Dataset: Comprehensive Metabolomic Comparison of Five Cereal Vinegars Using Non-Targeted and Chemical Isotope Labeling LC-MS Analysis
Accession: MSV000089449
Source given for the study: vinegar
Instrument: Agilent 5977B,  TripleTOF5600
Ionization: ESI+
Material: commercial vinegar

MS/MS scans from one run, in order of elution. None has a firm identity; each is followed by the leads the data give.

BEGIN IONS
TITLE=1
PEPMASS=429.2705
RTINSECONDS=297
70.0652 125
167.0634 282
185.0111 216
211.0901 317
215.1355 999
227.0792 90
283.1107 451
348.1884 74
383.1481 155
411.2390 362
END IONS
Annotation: Fragments with one fitting formula: 70.0652 C4H8N+. No confident formula. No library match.

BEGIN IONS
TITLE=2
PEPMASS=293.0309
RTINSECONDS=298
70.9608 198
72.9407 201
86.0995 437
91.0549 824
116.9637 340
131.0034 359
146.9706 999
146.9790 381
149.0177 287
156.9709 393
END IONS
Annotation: Reads as inorganic or metal-containing ion. (p = 0.65)

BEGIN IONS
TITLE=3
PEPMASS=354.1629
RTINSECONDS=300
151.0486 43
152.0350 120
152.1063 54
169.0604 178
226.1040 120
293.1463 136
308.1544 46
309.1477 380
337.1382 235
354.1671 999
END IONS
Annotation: Mass differences fit NH3 to 337.1382. Fragments with one fitting formula: 169.0604 C7H9N2O3+. No confident formula. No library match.

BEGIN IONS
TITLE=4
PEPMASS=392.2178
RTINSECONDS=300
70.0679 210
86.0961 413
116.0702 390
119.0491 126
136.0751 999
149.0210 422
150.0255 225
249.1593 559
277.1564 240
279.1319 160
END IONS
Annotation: Likely formula C20H29N3O5 ([M+H]+, ion C20H30N3O5+). Likely class: Carboxylic acids and derivatives. (p = 0.94).
Fragment ions: 277.1564 = C15H21N2O3+; 249.1593 = C14H21N2O2+; 136.0751 = C8H10NO+; 119.0491 = C8H7O+; 116.0702 = C5H10NO2+; 86.0961 = C5H12N+
Ranked candidates for C20H29N3O5 [M+H]+: Leu-Tyr-Pro, CC(C)CC(N)C(=O)NC(Cc1ccc(O)cc1)C(=O)N1CCCC1C(=O)O: 0.20; Ile-Tyr-Pro, CCC(C)C(N)C(=O)NC(Cc1ccc(O)cc1)C(=O)N1CCCC1C(=O)O: 0.11; none of these: 0.69

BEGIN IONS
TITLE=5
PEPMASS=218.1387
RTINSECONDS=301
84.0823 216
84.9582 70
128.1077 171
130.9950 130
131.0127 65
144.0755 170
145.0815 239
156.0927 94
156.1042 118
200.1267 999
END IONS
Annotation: Ion formula C10H20NO4+; adduct and structure open.

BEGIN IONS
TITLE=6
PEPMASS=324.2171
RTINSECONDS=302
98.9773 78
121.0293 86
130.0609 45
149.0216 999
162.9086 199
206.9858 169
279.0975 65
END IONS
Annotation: Ion formula C18H30NO4+; adduct and structure open. Much of the strong signal is not assigned to this ion.

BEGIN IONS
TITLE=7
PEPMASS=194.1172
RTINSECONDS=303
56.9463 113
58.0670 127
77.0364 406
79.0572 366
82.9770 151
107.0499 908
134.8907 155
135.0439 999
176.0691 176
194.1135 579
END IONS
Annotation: Mass differences fit C3H9N to 135.0439. Fragments with one fitting formula: 107.0499 C7H7O+. No confident formula. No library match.

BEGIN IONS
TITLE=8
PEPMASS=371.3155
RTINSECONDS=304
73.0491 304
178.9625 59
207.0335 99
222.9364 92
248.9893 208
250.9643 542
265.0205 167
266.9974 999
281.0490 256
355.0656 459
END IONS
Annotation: Reads as siloxane background ion. (p = 0.95)

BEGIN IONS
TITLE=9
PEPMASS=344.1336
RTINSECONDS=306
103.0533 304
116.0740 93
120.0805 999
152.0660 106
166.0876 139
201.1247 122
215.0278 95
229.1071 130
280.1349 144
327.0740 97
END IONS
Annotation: Likely formula C15H21NO8 ([M+H]+, ion C15H22NO8+). (p = 0.72).
Fragment ions: 229.1071 = C11H17O5+; 120.0805 = C8H10N+
Ranked candidates for C15H21NO8 [M+H]+: O=C(O)C(Cc1ccccc1)NC(=O)C(O)C(O)C(O)C(O)CO: 0.35; none of these: 0.65

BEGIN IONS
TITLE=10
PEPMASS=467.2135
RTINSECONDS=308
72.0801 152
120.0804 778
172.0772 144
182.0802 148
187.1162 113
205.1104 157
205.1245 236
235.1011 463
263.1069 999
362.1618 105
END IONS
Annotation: Fragments with one fitting formula: 120.0804 C8H10N+, 72.0801 C4H10N+. Commonly read as 120.0804 (phenylalanine immonium), though other structures fit. No confident formula. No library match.

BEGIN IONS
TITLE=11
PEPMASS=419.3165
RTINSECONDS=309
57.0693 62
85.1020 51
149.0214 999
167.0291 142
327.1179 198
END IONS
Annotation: Likely formula C26H42O4 ([M+H]+, ion C26H43O4+). Much of the strong signal is not assigned to this ion.

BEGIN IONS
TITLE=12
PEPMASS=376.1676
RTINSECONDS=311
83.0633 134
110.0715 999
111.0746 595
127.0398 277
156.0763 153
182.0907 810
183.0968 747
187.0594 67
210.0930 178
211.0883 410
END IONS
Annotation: Best ion formula, uncertain: C18H23N4O5+. What was isolated is the M+1 isotope of that ion. (p = 0.74)

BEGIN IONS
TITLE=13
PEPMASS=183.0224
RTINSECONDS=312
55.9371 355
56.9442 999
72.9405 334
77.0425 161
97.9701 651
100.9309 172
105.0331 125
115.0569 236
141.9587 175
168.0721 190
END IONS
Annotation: Reads as inorganic or metal-containing ion. (p = 0.65)

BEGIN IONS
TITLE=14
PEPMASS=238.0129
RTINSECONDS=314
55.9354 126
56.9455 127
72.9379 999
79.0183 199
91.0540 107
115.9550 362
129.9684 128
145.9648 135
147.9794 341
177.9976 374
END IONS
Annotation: Reads as inorganic or metal-containing ion. (p = 0.65)

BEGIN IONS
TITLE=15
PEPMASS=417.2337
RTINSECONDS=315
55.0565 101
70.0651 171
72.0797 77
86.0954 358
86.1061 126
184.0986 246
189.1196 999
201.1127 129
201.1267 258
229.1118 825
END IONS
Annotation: Best ion formula, uncertain: C18H33N4O7+. This scan alone may not settle the call.

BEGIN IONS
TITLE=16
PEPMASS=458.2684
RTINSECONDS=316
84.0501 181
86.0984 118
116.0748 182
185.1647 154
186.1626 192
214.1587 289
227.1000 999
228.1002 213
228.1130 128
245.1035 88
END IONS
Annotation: Likely formula C21H36N4O7 ([M+H]+, ion C21H37N4O7+). What was isolated is the M+1 isotope of that ion. (p = 0.93)

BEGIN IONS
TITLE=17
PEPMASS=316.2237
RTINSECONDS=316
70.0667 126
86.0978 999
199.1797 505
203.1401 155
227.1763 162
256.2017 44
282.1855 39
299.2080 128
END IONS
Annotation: Best ion formula, uncertain: C15H30N3O4+. The call may need more than this one scan.

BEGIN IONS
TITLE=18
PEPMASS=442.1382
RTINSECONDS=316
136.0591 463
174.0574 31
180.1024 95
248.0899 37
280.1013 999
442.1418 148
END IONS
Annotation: No confident formula. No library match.

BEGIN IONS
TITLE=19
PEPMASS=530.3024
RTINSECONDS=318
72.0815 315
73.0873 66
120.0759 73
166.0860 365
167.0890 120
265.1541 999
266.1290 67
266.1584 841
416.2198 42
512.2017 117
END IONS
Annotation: Best ion formula, uncertain: C28H41N4O6+. What was isolated is the M+1 isotope of that ion. (p = 0.73)

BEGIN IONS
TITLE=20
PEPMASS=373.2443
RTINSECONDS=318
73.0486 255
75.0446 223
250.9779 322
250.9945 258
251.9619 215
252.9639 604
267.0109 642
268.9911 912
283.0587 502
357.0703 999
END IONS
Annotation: Fragments with one fitting formula: 75.0446 C3H7O2+. No confident formula. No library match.

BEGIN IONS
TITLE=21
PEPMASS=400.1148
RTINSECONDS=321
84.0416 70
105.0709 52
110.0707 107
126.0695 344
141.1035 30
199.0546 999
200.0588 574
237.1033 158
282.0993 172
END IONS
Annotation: Fragments with one fitting formula: 110.0707 C5H8N3+, 105.0709 C8H9+. No confident formula. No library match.

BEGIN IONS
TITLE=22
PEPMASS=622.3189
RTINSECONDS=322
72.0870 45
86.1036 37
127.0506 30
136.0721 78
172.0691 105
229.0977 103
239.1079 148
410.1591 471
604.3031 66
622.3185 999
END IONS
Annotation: Fragments with one fitting formula: 127.0506 C5H7N2O2+. No confident formula. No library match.

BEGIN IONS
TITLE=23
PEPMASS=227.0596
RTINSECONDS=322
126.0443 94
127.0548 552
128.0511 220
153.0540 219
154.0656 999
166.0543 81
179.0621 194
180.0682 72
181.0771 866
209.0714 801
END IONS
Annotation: No confident formula. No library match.

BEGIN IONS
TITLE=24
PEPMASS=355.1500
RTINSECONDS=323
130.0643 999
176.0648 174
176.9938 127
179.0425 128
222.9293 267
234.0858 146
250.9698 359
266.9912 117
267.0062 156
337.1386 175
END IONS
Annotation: Best ion formula, uncertain: C16H23N2O7+. This ion alone may not settle the call.

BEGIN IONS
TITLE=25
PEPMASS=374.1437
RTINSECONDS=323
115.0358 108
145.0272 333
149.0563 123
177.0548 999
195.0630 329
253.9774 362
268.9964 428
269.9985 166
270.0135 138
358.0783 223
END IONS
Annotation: Best ion formula, uncertain: C16H24NO9+. Much of the strong signal is not assigned to this ion.

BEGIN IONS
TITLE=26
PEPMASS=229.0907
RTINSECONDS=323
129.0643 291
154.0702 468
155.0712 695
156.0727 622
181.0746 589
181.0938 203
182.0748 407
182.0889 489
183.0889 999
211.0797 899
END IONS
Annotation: Mass differences fit H2O to 211.0797. Fragments with one fitting formula: 155.0712 C8H11O3+. No confident formula. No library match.

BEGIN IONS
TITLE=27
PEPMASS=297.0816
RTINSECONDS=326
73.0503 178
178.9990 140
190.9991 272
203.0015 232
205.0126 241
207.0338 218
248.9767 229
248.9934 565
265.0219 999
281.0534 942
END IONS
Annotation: Reads as siloxane background ion. (p = 0.95)

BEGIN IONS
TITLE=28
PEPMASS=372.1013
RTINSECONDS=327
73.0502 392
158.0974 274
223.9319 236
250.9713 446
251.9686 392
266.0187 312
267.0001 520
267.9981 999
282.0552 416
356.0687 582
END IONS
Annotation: Fragments with one fitting formula: 158.0974 C11H12N+. No confident formula. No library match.

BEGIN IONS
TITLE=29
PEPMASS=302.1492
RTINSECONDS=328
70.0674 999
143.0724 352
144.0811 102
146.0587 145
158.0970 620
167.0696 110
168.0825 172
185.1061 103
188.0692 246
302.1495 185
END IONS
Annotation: Likely formula C16H19N3O3 ([M+H]+, ion C16H20N3O3+).

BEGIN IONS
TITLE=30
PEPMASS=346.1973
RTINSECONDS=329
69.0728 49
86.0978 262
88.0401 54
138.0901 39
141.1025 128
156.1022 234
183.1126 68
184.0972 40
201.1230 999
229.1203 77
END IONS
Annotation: Tentatively Asp-Leu-Val, CC(C)CC(NC(=O)C(N)CC(=O)O)C(=O)NC(C(=O)O)C(C)C or a related isomer (C15H27N3O6, [M+H]+). (p = 0.52).
Fragment ions: 201.1230 = C9H17N2O3+; 184.0972 = C9H14NO3+; 183.1126 = C9H15N2O2+; 156.1022 = C8H14NO2+; 141.1025 = C7H13N2O+; 88.0401 = C3H6NO2+
Ranked candidates for C15H27N3O6 [M+H]+: Asp-Leu-Val, CC(C)CC(NC(=O)C(N)CC(=O)O)C(=O)NC(C(=O)O)C(C)C: 0.05; Asp-Ile-Val, CCC(C)C(NC(=O)C(N)CC(=O)O)C(=O)NC(C(=O)O)C(C)C: 0.05; none of these: 0.90

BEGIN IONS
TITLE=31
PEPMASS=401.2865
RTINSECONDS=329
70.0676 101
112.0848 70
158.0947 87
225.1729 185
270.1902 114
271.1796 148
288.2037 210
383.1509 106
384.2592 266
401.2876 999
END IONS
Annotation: Tentatively Arg-Ile-Ile, CCC(C)C(NC(=O)C(NC(=O)C(N)CCCN=C(N)N)C(C)CC)C(=O)O or a related isomer (C18H36N6O4, [M+H]+). Likely class: Polypeptides. (p = 0.52).
Fragment ions: 401.2876 = precursor; 384.2592 = C18H34N5O4+ (NH3 lost); 288.2037 = C12H26N5O3+

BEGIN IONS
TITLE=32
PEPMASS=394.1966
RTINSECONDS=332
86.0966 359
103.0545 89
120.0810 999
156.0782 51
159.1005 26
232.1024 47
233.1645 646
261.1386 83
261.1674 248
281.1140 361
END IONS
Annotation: Likely formula C19H27N3O6 ([M+H]+, ion C19H28N3O6+). (p = 0.94).
Fragment ions: 281.1140 = C13H17N2O5+; 261.1386 = C18H17N2+; 233.1645 = C14H21N2O+; 120.0810 = C8H10N+; 103.0545 = C8H7+; 86.0966 = C5H12N+
Ranked candidates for C19H27N3O6 [M+H]+: Leu-Phe-Asp, CC(C)CC(N)C(=O)NC(Cc1ccccc1)C(=O)NC(CC(=O)O)C(=O)O: 0.18; Ile-Phe-Asp, CCC(C)C(N)C(=O)NC(Cc1ccccc1)C(=O)NC(CC(=O)O)C(=O)O: 0.05; none of these: 0.77

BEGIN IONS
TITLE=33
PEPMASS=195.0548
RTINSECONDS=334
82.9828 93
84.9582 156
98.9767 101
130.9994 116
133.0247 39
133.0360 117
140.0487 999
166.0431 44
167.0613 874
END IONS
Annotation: Ion formula C12H7N2O+; adduct and structure open. This ion alone may not settle the call.

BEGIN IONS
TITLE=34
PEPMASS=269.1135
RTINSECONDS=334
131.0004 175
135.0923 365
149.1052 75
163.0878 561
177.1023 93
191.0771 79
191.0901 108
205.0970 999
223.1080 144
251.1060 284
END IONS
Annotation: Mass differences fit CH2O2 to 223.1080, CH2O2 + H2O to 205.0970. Fragments with one fitting formula: 135.0923 C8H11N2+. No confident formula. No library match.
